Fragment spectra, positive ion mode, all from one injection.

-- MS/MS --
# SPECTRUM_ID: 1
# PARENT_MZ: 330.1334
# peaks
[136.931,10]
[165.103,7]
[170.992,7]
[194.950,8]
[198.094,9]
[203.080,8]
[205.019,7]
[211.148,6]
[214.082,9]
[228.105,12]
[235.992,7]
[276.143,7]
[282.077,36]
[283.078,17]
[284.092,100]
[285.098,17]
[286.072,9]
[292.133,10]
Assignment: Tentative composition C18H20NO5+. It comes off at 257 s.
Assigned peaks: 286.072: C15H12NO5+ (C3H8 lost) | 284.092: C16H14NO4+ (C2H6O lost) | 282.077: C16H12NO4+ (C2H8O lost) | 211.148: C16H19+ (C2HNO5 lost)

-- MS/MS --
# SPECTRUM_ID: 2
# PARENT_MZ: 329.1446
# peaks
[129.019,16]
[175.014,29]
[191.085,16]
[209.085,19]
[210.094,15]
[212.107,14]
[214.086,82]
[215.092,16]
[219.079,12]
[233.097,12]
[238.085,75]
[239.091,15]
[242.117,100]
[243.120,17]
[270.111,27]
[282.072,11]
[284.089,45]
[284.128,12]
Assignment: Neutral losses: C2H7N to 284.089. No confident formula. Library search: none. It comes off at 293 s.

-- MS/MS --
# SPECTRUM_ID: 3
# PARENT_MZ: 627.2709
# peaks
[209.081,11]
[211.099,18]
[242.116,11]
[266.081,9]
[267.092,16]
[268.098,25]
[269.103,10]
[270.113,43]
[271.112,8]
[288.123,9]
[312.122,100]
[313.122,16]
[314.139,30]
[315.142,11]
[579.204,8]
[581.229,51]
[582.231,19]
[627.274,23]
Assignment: Neutral losses: C2H6O to 581.229. Candidate ion formulas, none certain: C36H39N2O8+ (96% of fragment height). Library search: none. It comes off at 458 s.

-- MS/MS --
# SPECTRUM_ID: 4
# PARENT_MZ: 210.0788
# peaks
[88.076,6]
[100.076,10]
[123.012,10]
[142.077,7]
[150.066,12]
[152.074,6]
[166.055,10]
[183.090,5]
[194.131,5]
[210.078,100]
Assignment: Ion formula C7H16NO4S+; adduct and structure open. It comes off at 616 s.

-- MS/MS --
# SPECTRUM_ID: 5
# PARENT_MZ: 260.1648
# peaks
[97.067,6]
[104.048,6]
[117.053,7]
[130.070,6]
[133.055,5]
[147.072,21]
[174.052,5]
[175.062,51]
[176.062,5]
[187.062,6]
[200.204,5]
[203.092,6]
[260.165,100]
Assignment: [M+H]+ of C16H21NO2; best candidate, uncertain: 2-heptyl-3-hydroxy-4(1H)-Quinolone, CCCCCCCc1nc2ccccc2c(O)c1O. Class: Quinolines and derivatives. It comes off at 685 s.
Candidates for C16H21NO2 [M+H]+, with the chance of each: 70% 2-heptyl-3-hydroxy-4(1H)-Quinolone, CCCCCCCc1nc2ccccc2c(O)c1O | 30% other
Assigned peaks: 260.165: precursor | 104.048: C7H6N+ (C9H16O2 lost)

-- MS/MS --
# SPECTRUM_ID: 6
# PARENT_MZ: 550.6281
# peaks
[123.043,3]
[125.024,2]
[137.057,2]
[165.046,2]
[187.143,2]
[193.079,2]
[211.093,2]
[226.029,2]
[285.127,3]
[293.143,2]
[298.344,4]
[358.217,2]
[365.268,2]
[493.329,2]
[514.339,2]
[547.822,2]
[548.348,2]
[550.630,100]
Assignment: Tentative composition C38H80N+. It comes off at 743 s.

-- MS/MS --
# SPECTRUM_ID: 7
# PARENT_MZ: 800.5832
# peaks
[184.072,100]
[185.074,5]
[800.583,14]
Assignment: Probably PC 36:3;O, C44H82NO9P, as [M+H]+. It comes off at 782 s.
Assigned peaks: 800.583: precursor | 184.072: C5H15NO4P+

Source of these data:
Mass spectrometer: impact
Study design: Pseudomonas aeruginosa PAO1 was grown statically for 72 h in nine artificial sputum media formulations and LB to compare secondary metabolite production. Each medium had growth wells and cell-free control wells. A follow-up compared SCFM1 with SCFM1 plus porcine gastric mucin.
Sample: medium: SCFM2 artificial sputum medium; run type: medium control; time: 72 h; setting: static 24-well plate, 37 C
Dataset: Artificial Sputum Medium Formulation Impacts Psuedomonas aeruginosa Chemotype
